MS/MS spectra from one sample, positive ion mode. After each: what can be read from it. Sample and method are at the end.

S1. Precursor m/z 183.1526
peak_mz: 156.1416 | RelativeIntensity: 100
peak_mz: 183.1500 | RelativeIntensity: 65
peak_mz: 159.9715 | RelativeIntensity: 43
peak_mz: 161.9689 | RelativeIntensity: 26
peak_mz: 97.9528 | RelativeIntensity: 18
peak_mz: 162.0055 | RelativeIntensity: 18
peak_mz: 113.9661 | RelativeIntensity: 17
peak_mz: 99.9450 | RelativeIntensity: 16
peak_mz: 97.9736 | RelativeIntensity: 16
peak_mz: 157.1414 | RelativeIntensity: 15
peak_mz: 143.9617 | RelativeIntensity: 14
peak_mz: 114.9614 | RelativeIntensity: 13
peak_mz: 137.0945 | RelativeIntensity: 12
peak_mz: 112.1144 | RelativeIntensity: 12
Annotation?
Tentative composition C10H19N2O+. This scan alone may not settle the call. Much of the strong signal is not assigned to this ion. Retention 3.1 min.

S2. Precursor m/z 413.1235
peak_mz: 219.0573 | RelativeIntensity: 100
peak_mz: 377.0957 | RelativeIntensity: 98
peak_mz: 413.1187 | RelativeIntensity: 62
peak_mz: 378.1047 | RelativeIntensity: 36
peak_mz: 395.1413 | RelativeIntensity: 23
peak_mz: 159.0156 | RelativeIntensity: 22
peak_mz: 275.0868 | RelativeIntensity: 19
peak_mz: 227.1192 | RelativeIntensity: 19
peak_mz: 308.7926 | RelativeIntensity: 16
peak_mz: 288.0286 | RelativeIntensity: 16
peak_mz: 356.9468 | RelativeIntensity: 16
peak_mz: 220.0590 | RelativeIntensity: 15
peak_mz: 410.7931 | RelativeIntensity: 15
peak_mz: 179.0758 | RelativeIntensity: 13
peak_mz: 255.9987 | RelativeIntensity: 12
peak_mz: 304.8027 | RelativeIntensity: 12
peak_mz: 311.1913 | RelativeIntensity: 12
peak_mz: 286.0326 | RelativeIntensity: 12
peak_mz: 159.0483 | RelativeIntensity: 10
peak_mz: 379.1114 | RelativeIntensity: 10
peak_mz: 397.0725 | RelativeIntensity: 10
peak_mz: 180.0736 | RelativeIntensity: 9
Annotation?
Candidate ion formulas, none certain: C17H21N2O10+ (score 0.10, explains 67%). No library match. Retention 3.2 min.

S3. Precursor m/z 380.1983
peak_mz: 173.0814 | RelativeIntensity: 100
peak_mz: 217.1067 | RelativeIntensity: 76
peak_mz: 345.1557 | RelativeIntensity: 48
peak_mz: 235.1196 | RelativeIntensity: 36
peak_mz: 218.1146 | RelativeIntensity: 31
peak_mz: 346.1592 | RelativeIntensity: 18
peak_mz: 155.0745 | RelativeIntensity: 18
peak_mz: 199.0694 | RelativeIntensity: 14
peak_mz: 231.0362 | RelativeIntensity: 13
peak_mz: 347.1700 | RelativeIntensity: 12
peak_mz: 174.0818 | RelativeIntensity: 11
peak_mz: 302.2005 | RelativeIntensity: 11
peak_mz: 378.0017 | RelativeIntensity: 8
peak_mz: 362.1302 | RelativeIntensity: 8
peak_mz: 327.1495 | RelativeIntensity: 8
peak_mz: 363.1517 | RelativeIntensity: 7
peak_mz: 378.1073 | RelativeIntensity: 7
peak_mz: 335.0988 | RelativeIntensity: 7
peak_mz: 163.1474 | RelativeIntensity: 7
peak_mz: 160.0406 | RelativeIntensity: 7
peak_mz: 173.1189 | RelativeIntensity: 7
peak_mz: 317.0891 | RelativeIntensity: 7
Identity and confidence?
Tentatively O=C(O)CCCCC(=O)OCCOCCOC(=O)CCCCC(=O)O (C16H26O9, [M+NH4]+). This scan alone may not settle the call. Retention 3.3 min.
Annotated peaks: 160.0406: C9H6NO2+; 163.1474: C12H19+; 173.0814: C8H13O4+; 173.1189: C9H17O3+; 217.1067: C10H17O5+ (C6H13NO4 lost); 235.1196: C10H19O6+ (C6H11NO3 lost); 302.2005: C15H28NO5+ (CH2O4 lost); 345.1557: C16H25O8+ (H2O + NH3 lost)
Chance of each structure for C16H26O9 [M+NH4]+: O=C(O)CCCCC(=O)OCCOCCOC(=O)CCCCC(=O)O: 58%; something else: 42%

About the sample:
Species: Homo sapiens
Acquired on: maXis
Preparation in this study: Extraction followed a lab SOP for saliva extraction; LC-MS/MS on a maXis instrument.
Study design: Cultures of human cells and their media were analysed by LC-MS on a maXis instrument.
Method: maXis
Material: cell culture
Title: Human cell cultures
Accession: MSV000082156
